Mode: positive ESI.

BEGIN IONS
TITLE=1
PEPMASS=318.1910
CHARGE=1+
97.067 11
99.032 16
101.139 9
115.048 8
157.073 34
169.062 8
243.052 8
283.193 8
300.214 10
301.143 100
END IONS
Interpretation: The ion is C15H28NO6+. A better scan would help confirm this. Some main peaks are unassigned, so the spectrum may be mixed. Eluted at 13.0 min.

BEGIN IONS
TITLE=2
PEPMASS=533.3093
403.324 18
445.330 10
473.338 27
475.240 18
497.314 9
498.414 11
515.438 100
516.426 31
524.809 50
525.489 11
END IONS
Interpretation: Ion formula probably C28H46NaO8+. A better scan would help confirm this. Eluted at 13.1 min.

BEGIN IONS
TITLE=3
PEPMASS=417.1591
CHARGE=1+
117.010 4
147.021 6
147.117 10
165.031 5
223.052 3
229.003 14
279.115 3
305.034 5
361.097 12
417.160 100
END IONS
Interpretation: Likely formula C19H30O6P2 ([M+H]+, ion C19H31O6P2+). Eluted at 12.9 min.
Possible structures for C19H30O6P2 [M+H]+ (probability): CC(C)(C)c1ccc(OP2OCC3(COP(O)OC3)CO2)c(C(C)(C)C)c1 0.51; something else 0.49
Annotated peaks: 417.160: C19H31O6P2+ (precursor); 361.097: C15H23O6P2+ loss of C4H8; 305.034: C11H15O6P2+ loss of C8H16; 279.115: C15H20O3P+ loss of C4H11O3P; 229.003: C5H11O6P2+ loss of C14H20; 223.052: C11H12O3P+ loss of C8H19O3P; 147.117: C11H15+; 147.021: C5H8O3P+

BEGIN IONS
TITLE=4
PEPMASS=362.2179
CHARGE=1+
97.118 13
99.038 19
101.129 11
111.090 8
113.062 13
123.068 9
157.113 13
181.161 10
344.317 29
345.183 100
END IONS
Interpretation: The ion is C17H32NO7+. A better scan would help confirm this. Eluted at 12.9 min.

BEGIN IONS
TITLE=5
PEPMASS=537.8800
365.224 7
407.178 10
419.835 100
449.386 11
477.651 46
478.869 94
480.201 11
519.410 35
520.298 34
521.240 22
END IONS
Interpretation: Ion formula probably C21H10BrKNO5S2+. A better scan would help confirm this. Eluted at 13.1 min.

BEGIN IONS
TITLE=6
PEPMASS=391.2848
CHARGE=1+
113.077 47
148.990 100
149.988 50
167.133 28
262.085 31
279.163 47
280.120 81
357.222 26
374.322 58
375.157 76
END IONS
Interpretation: Ion formula probably C24H39O4+. A better scan would help confirm this. Some main peaks are unassigned, so the spectrum may be mixed. Eluted at 12.9 min.

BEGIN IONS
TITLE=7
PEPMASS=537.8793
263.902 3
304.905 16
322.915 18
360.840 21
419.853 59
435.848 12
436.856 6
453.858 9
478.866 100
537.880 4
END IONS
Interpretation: Reads as inorganic or metal-containing ion. Eluted at 12.7 min.

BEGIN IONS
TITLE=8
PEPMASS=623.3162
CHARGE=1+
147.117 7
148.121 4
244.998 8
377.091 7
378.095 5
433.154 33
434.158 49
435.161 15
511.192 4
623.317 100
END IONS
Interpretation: Ion formula probably C33H51O7P2+. What was isolated is the M+2 isotope of that ion. Eluted at 12.5 min.

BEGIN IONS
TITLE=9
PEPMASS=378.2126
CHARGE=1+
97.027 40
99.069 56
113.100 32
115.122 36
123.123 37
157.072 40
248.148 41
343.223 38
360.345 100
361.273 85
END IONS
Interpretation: Ion formula probably C17H32NO8+. A better scan would help confirm this. Eluted at 12.6 min.

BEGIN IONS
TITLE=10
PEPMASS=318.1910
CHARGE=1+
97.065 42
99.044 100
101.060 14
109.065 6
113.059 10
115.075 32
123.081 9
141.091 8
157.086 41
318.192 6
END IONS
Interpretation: Likely formula C15H24O6 ([M+NH4]+, ion C15H28NO6+). Eluted at 12.8 min.
Possible structures for C15H24O6 [M+NH4]+ (probability): CC=COC1C(C2COC(C)(C)O2)OC2OC(C)(C)OC21 0.11; something else 0.89
Annotated peaks: 318.192: C15H28NO6+ (precursor); 157.086: C8H13O3+ loss of C7H15NO3; 141.091: C8H13O2+ loss of C7H15NO4; 123.081: C8H11O+ loss of C7H17NO5; 115.075: C6H11O2+; 113.059: C6H9O2+; 109.065: C7H9O+; 101.060: C5H9O2+; 99.044: C5H7O2+; 97.065: C6H9O+

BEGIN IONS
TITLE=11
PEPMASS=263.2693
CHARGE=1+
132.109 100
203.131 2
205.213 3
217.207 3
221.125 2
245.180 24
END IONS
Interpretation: Ion formula probably C14H35N2O2+. A better scan would help confirm this. Some main peaks are unassigned, so the spectrum may be mixed. Eluted at 12.8 min.

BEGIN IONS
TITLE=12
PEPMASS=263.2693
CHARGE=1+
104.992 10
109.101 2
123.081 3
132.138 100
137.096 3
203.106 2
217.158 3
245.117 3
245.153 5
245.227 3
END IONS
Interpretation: Ion formula probably C14H35N2O2+. Eluted at 12.8 min.
Annotated peaks: 132.138: C7H18NO+ loss of C7H17NO

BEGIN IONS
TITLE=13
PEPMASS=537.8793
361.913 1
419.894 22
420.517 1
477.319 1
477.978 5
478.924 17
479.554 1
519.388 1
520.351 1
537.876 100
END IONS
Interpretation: Reads as inorganic or metal-containing ion. Eluted at 12.5 min.

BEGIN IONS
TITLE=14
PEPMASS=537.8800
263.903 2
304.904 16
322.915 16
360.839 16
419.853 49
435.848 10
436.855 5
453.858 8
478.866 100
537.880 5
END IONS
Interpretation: Reads as inorganic or metal-containing ion. Eluted at 13.0 min.

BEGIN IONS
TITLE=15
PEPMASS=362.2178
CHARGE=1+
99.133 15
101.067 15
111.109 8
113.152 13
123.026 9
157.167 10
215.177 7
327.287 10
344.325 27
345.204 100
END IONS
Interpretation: The ion is C17H32NO7+. A better scan would help confirm this. Eluted at 12.7 min.

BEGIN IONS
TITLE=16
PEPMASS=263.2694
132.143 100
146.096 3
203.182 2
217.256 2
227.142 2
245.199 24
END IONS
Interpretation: Ion formula probably C14H35N2O2+. A better scan would help confirm this. Some main peaks are unassigned, so the spectrum may be mixed. Eluted at 12.6 min.

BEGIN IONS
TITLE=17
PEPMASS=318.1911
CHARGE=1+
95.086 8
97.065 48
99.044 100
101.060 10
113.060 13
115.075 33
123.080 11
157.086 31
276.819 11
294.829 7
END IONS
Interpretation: Likely formula C15H24O6 ([M+NH4]+, ion C15H28NO6+). Eluted at 12.6 min.
Possible structures for C15H24O6 [M+NH4]+ (probability): CC=COC1C(C2COC(C)(C)O2)OC2OC(C)(C)OC21 0.11; something else 0.89
Annotated peaks: 157.086: C8H13O3+ loss of C7H15NO3; 123.080: C8H11O+ loss of C7H17NO5; 115.075: C6H11O2+; 113.060: C6H9O2+; 101.060: C5H9O2+; 99.044: C5H7O2+; 97.065: C6H9O+; 95.086: C7H11+

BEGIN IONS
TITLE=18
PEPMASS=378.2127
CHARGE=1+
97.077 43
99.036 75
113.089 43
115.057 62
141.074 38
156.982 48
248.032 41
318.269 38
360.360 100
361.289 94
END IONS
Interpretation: Ion formula probably C17H32NO8+. A better scan would help confirm this. Some main peaks are unassigned, so the spectrum may be mixed. Eluted at 12.7 min.

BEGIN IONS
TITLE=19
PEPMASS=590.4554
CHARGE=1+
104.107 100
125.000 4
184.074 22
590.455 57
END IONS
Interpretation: A weak lead: LPC O-24:2, C32H64NO6P, [M+H]+. Eluted at 12.8 min.
Annotated peaks: 590.455: C32H65NO6P+ (precursor); 184.074: C5H15NO4P+; 104.107: C5H14NO+

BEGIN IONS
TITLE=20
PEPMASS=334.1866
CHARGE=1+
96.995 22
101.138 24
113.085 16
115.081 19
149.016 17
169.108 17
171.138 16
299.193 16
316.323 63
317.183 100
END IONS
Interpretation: Small ions: 171.138 C10H19O2+. Formula: undetermined. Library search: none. Eluted at 12.7 min.

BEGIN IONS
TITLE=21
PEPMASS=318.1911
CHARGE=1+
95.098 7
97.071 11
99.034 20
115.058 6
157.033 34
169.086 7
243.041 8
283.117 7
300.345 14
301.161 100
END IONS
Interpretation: Ion formula probably C15H28NO6+. A better scan would help confirm this. Eluted at 12.6 min.

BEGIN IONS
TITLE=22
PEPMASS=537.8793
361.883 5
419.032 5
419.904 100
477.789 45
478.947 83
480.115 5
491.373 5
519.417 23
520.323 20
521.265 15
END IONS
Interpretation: Reads as inorganic or metal-containing ion. A better scan would help confirm this. Eluted at 12.7 min.

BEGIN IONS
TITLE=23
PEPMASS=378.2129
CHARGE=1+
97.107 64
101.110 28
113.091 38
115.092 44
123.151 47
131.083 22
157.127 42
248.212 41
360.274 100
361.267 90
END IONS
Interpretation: Ion formula probably C17H32NO8+. A better scan would help confirm this. Some main peaks are unassigned, so the spectrum may be mixed. Eluted at 13.1 min.

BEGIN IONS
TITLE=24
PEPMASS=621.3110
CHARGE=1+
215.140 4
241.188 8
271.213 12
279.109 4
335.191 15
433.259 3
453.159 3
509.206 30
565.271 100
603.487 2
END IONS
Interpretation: The ion is C33H51O7P2+. A better scan would help confirm this. Some main peaks are unassigned, so the spectrum may be mixed. Eluted at 12.5 min.

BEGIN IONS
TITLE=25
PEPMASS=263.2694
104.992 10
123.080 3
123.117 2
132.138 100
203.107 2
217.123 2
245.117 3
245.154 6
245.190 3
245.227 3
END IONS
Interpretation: Ion formula probably C14H35N2O2+. Eluted at 12.6 min.
Annotated peaks: 132.138: C7H18NO+ loss of C7H17NO

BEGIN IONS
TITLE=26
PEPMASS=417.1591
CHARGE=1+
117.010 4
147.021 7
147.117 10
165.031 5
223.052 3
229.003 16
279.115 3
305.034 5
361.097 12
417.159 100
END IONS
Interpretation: Likely formula C19H30O6P2 ([M+H]+, ion C19H31O6P2+). Eluted at 12.7 min.
Possible structures for C19H30O6P2 [M+H]+ (probability): CC(C)(C)c1ccc(OP2OCC3(COP(O)OC3)CO2)c(C(C)(C)C)c1 0.51; something else 0.49
Annotated peaks: 417.159: C19H31O6P2+ (precursor); 361.097: C15H23O6P2+ loss of C4H8; 305.034: C11H15O6P2+ loss of C8H16; 279.115: C15H20O3P+ loss of C4H11O3P; 229.003: C5H11O6P2+ loss of C14H20; 223.052: C11H12O3P+ loss of C8H19O3P; 147.117: C11H15+; 147.021: C5H8O3P+

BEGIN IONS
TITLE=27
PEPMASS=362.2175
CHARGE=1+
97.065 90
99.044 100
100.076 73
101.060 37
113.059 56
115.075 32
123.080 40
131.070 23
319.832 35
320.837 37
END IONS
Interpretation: The ion is C17H32NO7+. A better scan would help confirm this. Eluted at 12.5 min.
Annotated peaks: 131.070: C6H11O3+; 123.080: C8H11O+; 115.075: C6H11O2+; 113.059: C6H9O2+; 101.060: C5H9O2+; 99.044: C5H7O2+; 97.065: C6H9O+

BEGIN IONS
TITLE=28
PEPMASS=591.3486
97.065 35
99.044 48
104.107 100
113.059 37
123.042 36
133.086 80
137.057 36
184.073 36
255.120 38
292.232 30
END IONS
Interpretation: Small ions: 133.086 C6H13O3+, 104.107 C5H14NO+, 99.044 C5H7O2+, 97.065 C6H9O+. Possible markers: 133.086 (polyethylene glycol unit), 104.107 (choline). Formula: undetermined. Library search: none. Eluted at 12.6 min.

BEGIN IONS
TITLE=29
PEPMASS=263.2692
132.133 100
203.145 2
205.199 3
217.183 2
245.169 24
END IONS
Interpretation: Ion formula probably C14H35N2O2+. A better scan would help confirm this. Some main peaks are unassigned, so the spectrum may be mixed. Eluted at 13.0 min.

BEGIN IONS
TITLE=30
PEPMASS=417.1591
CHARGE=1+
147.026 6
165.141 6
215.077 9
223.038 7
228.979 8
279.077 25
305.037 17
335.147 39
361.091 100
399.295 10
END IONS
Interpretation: Ion formula probably C19H31O6P2+. A better scan would help confirm this. Eluted at 12.8 min.

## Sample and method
Source: Homo sapiens
MS platform: LTQ Velos ETD
Sample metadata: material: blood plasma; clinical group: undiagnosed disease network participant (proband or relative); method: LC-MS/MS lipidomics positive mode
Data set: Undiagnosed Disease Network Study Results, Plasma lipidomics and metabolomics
